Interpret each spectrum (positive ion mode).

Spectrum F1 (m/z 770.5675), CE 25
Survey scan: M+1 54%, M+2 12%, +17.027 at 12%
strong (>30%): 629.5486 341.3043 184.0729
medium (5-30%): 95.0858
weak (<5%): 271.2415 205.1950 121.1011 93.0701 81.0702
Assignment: Ion formula C43H81NO8P+; adduct and structure open. It comes off at 11.8 min.

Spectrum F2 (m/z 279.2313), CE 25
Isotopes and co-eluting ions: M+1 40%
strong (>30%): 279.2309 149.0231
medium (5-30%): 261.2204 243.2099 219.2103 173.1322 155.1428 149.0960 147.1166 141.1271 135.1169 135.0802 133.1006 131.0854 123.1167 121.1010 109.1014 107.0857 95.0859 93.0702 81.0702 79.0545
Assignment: Neutral losses: 2 H2O to 243.2099. Fragment formulas: 243.2099 C18H27+, 121.1010 C9H13+, 95.0859 C7H11+, 81.0702 C6H9+. Ion formula C18H31O2+; adduct and structure open. It comes off at 12.3 min.

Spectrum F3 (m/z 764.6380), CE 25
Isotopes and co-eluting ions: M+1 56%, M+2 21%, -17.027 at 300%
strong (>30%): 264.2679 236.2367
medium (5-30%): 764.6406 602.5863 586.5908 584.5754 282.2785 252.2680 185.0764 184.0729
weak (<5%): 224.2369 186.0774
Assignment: Neutral losses: C6H12O6 to 584.5754. Main product ions: 602.5863 C40H76NO2+, 584.5754 C40H74NO+, 282.2785 C18H36NO+, 264.2679 C18H34N+, 252.2680 C17H34N+, 236.2367 C16H30N+. Probably HexCer 40:2;O2, C46H87NO8, as [M+H-H2O]+. It comes off at 12.0 min.

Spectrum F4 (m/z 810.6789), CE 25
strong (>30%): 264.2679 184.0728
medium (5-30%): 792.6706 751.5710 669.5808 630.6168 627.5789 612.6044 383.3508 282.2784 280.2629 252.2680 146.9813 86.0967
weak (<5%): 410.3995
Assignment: By mass alone: 86.0967 C5H12N+. Formula: undetermined. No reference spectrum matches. The spectrum may be mixed. It comes off at 12.7 min.

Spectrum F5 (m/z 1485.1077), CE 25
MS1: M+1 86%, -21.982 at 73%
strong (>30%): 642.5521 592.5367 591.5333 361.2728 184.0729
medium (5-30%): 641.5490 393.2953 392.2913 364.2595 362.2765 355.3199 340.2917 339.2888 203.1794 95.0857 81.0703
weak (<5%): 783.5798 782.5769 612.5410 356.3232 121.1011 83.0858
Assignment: By mass alone: 95.0857 C7H11+, 81.0703 C6H9+. Formula: undetermined. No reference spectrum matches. It comes off at 11.5 min.

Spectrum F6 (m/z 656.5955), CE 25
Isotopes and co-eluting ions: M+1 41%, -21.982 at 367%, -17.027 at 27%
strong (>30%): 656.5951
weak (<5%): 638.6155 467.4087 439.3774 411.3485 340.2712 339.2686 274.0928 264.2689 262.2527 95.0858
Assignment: Probably Cer 41:2;O2, C41H79NO3, as [M+Na]+. This ion alone may not settle the call. It comes off at 13.0 min.

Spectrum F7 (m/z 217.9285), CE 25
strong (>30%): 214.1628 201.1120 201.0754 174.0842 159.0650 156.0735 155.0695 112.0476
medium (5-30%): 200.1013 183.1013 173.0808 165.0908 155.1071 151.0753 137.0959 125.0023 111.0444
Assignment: Formula: undetermined. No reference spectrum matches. It comes off at 11.3 min.

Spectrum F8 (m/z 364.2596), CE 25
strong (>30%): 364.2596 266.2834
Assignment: Neutral losses: H3PO4 to 266.2834. Probably SPBP 18:0;O2, C18H40NO5P, as [M+H-H2O]+. It comes off at 11.3 min.

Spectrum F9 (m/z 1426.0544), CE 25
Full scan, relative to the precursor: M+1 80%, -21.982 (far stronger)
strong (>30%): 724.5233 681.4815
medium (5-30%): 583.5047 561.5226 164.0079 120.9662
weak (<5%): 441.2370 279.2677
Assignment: Best ion formula, uncertain: C78H152N2NaO14P2+. This ion alone may not settle the call. Some main peaks are unassigned, so the spectrum may be mixed. It comes off at 11.5 min.

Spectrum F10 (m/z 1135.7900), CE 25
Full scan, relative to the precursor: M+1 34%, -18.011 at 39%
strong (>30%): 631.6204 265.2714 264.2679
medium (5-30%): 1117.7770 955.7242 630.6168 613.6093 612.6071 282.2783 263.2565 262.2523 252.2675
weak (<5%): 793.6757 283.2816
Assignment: Tentatively CCCCCCCCCCCCCCCCC=CCCC=CC(O)C(COC1OC(CO)C(OC2OC(CO)C(OC3OC(CO)C(O)C(O)C3O)C(O)C2O)C(O)C1O)NC(=O)CCCCCCCCCCCCCCCC or a related isomer (C60H111NO18, [M+H]+). Likely class: Sphingolipids. The selected precursor is its M+1 isotope peak. It comes off at 12.3 min.

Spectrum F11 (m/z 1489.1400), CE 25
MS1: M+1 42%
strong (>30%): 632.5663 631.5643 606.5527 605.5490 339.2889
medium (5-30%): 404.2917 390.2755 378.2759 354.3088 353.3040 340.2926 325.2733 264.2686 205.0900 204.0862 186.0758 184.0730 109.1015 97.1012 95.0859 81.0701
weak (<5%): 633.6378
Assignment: By mass alone: 109.1015 C8H13+, 95.0859 C7H11+, 81.0701 C6H9+. Formula: undetermined. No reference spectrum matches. It comes off at 12.1 min.

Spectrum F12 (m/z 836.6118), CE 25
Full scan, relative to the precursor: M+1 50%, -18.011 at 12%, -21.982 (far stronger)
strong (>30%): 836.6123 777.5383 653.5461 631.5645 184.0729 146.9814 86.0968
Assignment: Ion formula C46H88NNaO8P+; adduct and structure open. Likely class: Glycerophospholipids. This ion alone may not settle the call. It comes off at 11.9 min.

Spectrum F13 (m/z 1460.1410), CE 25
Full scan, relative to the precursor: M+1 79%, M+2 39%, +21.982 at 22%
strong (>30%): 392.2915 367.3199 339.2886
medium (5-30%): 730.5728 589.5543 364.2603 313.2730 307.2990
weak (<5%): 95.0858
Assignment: Probably PE O-36:2, C41H80NO7P, as [2M+H]+. This ion alone may not settle the call. It comes off at 12.6 min.

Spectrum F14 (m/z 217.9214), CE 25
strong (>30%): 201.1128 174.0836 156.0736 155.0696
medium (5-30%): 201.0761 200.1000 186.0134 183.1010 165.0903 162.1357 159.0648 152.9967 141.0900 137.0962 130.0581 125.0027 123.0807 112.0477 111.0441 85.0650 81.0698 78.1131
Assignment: Formula: undetermined. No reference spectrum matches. It comes off at 12.7 min.

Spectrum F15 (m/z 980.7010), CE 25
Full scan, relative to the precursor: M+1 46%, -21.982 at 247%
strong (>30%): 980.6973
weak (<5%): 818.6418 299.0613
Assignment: [M+Na]+ of Hex2Cer 41:2;O2, C53H99NO13. This ion alone may not settle the call. It comes off at 12.1 min.

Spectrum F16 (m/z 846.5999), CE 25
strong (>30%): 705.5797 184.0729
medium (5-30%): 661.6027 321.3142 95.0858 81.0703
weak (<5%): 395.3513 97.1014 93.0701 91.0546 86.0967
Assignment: Peaks explained: 184.0729 C5H15NO4P+, 95.0858 C7H11+, 86.0967 C5H12N+, 81.0703 C6H9+. Ion formula C49H85NO8P+; adduct and structure open. Likely class: Glycerophospholipids. It comes off at 11.7 min.

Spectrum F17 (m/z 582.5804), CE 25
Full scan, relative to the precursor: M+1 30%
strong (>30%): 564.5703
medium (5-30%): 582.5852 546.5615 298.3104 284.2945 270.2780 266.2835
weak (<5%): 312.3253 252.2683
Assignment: Tentatively the lipid Cer 37:0;O2 (C37H75NO3, [M+H]+). It comes off at 13.0 min.

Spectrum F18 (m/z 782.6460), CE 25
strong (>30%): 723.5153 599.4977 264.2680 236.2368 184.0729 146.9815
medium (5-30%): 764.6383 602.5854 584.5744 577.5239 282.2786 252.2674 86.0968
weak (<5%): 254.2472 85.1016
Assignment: By mass alone: 86.0968 C5H12N+. Formula: undetermined. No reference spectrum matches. The spectrum may be mixed. It comes off at 12.0 min.

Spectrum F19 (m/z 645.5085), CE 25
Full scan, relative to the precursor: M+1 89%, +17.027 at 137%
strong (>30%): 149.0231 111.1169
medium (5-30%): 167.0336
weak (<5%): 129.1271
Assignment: By mass alone: 149.0231 C8H5O3+, 111.1169 C8H15+. Commonly read as 149.0231 (phthalate), though other structures fit. Formula: undetermined. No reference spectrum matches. It comes off at 11.6 min.

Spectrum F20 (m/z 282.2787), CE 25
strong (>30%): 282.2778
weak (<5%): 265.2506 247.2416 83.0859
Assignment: Neutral losses: H2O + NH3 to 247.2416. Ion formula C18H36NO+; adduct and structure open. May be an in-source fragment. It comes off at 11.1 min.

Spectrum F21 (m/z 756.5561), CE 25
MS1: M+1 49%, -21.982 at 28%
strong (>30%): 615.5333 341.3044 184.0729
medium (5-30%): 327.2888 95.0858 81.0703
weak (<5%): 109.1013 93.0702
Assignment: By mass alone: 95.0858 C7H11+, 81.0703 C6H9+. Ranked ion formulas (unconfirmed): C49H74NO5+, score 0.15. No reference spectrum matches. It comes off at 11.3 min.

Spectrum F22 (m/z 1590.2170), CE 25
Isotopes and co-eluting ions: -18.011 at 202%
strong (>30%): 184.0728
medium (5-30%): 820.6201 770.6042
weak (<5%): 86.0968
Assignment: Best ion formula, uncertain: C90H172N2NaO14P2+. It comes off at 11.1 min.

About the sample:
Species: Homo sapiens
Instrument: ABI Sciex 6600 TripleTOF
Run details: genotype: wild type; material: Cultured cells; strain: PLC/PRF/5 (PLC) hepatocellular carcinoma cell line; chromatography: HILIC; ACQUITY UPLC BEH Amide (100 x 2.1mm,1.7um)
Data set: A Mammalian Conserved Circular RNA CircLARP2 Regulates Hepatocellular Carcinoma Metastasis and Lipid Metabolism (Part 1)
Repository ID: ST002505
